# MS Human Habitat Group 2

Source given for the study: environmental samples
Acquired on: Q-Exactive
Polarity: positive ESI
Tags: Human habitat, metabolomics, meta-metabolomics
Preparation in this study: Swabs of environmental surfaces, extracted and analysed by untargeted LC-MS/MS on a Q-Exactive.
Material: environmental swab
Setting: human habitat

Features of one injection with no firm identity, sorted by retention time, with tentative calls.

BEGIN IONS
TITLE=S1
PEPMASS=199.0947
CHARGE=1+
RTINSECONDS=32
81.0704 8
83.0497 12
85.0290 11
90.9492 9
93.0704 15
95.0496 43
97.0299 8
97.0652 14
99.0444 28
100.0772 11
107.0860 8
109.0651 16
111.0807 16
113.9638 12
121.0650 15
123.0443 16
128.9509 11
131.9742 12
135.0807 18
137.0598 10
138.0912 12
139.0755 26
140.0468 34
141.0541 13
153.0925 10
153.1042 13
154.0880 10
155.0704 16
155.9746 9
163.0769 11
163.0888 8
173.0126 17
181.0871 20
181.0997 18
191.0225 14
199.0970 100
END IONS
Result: Small ions: 155.0704 C8H11O3+, 123.0443 C7H7O2+. No formula scored well. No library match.

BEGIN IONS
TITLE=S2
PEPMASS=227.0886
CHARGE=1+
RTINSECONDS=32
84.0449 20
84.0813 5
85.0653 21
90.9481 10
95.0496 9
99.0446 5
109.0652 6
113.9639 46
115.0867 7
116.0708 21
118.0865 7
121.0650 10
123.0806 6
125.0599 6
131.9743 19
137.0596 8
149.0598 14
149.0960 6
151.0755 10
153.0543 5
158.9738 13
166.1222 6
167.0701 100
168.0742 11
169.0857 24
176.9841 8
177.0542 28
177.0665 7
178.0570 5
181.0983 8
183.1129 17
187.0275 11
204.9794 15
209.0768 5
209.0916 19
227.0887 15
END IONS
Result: Ion C11H15O5+, likely [M+H]+ of C11H14O5; structure open.

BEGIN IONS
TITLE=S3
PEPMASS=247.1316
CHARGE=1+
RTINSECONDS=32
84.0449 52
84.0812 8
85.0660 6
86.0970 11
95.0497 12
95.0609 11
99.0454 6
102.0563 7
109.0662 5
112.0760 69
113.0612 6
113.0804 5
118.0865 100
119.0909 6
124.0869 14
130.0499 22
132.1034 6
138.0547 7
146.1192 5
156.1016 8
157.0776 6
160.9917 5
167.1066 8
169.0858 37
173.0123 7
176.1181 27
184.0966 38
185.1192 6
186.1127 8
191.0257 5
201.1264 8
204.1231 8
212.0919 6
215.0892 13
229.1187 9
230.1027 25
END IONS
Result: Losses from the precursor: C6H6 to 169.0858. Small ions: 124.0869 C6H10N3+, 112.0760 C6H10NO+, 95.0609 C5H7N2+, 95.0497 C6H7O+, 86.0970 C5H12N+, 84.0812 C5H10N+, 84.0449 C4H6NO+. Often a marker: 84.0449 (glutamate or glutamine fragment); isomers are possible. No formula scored well. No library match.

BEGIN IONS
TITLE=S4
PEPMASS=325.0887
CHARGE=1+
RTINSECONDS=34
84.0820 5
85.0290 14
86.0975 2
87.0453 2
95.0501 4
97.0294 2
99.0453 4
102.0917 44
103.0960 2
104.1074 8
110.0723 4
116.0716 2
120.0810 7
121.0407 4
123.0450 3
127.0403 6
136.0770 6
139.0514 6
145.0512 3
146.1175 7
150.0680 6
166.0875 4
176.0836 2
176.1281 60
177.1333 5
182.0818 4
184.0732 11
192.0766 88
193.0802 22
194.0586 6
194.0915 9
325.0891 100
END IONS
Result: Ion formula probably C13H18NaO8+. This scan alone may not settle the call.

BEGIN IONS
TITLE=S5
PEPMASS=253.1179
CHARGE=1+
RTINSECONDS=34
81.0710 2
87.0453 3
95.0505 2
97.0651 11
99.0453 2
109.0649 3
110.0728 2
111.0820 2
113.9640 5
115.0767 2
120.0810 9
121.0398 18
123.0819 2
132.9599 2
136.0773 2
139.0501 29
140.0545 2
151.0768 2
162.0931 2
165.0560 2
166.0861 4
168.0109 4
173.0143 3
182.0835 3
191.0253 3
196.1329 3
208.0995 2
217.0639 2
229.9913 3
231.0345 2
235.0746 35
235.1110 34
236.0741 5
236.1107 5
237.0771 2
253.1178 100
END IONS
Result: The ion is C12H17N2O4+. This scan alone may not settle the call.

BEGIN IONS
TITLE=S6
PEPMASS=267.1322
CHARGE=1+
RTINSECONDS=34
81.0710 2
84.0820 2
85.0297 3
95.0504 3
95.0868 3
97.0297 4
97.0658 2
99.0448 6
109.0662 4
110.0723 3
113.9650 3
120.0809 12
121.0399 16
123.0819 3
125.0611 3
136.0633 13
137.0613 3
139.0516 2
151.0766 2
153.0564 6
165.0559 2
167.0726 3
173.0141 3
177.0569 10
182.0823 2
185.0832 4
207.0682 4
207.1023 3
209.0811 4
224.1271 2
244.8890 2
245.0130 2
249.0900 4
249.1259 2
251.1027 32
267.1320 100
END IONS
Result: Small ions: 120.0809 C8H10N+, 99.0448 C5H7O2+. Often a marker: 120.0809 (phenylalanine immonium); isomers are possible. No formula scored well. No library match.

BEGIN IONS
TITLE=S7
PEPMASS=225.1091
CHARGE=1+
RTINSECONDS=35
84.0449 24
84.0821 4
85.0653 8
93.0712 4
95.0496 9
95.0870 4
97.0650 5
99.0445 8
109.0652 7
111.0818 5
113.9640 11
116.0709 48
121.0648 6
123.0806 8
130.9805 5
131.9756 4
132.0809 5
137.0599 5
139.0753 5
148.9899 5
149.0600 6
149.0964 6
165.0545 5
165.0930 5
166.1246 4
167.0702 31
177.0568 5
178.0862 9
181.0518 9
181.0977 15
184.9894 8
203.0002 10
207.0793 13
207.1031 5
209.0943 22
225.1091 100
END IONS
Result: Ion formula probably C10H18NaO4+. This scan alone may not settle the call.

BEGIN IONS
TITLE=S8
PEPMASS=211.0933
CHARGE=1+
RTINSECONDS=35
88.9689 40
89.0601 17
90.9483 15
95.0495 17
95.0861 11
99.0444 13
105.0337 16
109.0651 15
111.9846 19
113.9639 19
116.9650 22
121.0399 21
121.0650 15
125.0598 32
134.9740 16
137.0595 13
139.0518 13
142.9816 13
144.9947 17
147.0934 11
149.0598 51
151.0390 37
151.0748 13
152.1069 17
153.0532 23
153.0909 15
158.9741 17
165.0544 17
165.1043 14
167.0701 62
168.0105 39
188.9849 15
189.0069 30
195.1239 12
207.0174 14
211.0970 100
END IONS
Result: Small ions: 99.0444 C5H7O2+, 95.0861 C7H11+, 89.0601 C4H9O2+. Often a marker: 89.0601 (polyethylene glycol unit); isomers are possible. No formula scored well. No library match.

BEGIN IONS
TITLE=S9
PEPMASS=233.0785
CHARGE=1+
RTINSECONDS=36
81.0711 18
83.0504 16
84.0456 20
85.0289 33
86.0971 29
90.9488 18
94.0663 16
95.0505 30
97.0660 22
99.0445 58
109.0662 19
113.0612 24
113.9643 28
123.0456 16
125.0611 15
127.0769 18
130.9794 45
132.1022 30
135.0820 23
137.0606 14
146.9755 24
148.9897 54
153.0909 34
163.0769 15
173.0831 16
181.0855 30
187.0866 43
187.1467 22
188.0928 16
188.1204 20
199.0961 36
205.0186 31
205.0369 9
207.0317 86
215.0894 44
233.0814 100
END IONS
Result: Small ions: 137.0606 C8H9O2+, 99.0445 C5H7O2+, 86.0971 C5H12N+, 85.0289 C4H5O2+. Often a marker: 86.0971 (leucine or isoleucine immonium); isomers are possible. No formula scored well. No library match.

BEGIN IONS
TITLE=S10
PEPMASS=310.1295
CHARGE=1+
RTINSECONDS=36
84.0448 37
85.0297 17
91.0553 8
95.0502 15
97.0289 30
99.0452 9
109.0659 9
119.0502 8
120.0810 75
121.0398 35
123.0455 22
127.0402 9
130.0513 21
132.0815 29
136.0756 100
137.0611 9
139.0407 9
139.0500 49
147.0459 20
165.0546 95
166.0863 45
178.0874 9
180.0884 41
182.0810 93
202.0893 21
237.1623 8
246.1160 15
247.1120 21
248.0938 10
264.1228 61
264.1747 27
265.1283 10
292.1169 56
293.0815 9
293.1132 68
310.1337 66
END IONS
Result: Small ions: 132.0815 C9H10N+, 120.0810 C8H10N+, 97.0289 C5H5O2+, 84.0448 C4H6NO+. Often a marker: 120.0810 (phenylalanine immonium), 84.0448 (glutamate or glutamine fragment); isomers are possible. No formula scored well. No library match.

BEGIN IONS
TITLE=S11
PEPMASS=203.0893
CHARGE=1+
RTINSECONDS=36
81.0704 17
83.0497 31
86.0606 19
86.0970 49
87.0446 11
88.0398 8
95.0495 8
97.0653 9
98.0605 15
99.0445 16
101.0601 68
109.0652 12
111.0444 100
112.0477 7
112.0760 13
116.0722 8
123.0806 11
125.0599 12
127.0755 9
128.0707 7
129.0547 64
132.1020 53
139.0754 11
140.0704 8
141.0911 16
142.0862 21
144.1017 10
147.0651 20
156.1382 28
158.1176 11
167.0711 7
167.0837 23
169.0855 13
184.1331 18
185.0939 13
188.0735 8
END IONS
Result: Small ions: 129.0547 C6H9O3+, 128.0707 C6H10NO2+, 112.0760 C6H10NO+, 98.0605 C5H8NO+, 86.0606 C4H8NO+. No formula scored well. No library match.

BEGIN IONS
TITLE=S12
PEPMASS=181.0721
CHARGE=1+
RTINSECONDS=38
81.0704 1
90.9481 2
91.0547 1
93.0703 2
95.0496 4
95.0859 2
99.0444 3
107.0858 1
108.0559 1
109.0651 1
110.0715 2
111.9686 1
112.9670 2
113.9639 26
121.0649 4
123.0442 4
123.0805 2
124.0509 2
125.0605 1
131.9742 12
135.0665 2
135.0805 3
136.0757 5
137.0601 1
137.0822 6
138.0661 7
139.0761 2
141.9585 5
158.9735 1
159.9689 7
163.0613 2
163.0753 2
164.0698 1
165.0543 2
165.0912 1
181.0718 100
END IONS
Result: Ion formula probably C7H9N4O2+.

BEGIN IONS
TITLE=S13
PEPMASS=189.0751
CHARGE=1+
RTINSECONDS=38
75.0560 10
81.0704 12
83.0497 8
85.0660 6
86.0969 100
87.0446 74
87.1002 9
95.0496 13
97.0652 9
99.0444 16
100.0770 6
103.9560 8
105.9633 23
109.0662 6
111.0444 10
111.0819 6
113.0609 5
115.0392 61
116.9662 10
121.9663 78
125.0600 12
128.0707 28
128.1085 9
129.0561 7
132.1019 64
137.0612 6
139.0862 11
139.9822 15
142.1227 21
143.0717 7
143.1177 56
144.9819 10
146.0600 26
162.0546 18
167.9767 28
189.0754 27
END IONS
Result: Losses from the precursor: CH2O2 + H2O to 125.0600. Small ions: 128.0707 C6H10NO2+, 125.0600 C7H9O2+, 115.0392 C5H7O3+, 111.0444 C6H7O2+, 99.0444 C5H7O2+, 97.0652 C6H9O+, 95.0496 C6H7O+, 87.0446 C4H7O2+, 83.0497 C5H7O+, 81.0704 C6H9+. No formula scored well. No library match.

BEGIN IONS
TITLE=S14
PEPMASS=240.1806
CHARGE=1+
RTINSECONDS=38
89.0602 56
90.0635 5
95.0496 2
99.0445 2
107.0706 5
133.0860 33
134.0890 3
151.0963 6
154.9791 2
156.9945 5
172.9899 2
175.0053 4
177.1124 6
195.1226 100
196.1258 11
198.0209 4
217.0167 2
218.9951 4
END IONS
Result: Likely 3,6,9,12-Tetraoxatetradecan-1-ol, CCOCCOCCOCCOCCO (C10H22O5, [M+NH4]+). Likely class: Organooxygen compounds. Estimated probability 0.72.
Structure candidates for C10H22O5 [M+NH4]+, most likely first: 3,6,9,12-Tetraoxatetradecan-1-ol, CCOCCOCCOCCOCCO 0.72; something else 0.28
Assigned peaks: 195.1226 C8H19O5+ (C2H7N lost); 177.1124 C8H17O4+ (C2H9NO lost); 151.0963 C6H15O4+ (C4H11NO lost); 107.0706 C4H11O3+; 89.0602 C4H9O2+

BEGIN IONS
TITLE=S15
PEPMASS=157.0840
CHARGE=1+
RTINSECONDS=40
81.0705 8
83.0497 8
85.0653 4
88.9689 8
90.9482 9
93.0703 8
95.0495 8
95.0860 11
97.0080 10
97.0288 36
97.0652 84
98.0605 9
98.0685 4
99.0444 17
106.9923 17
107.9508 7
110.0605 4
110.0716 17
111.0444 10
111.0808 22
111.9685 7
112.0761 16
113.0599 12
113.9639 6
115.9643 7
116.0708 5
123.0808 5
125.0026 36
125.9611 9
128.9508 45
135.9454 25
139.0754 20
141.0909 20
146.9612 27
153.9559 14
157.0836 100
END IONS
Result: Ion formula probably C6H14NaO3+. The call may need more than this one scan.

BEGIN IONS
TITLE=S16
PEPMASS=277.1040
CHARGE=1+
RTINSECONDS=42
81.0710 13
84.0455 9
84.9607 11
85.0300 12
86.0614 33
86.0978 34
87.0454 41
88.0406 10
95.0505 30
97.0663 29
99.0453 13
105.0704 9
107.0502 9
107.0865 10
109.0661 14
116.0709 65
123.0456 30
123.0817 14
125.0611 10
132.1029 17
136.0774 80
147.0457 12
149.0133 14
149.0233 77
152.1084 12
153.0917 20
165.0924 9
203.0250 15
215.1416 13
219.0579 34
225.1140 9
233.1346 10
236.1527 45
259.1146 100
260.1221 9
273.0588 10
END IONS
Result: Small ions: 153.0917 C9H13O2+, 116.0709 C5H10NO2+, 105.0704 C8H9+. No formula scored well. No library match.
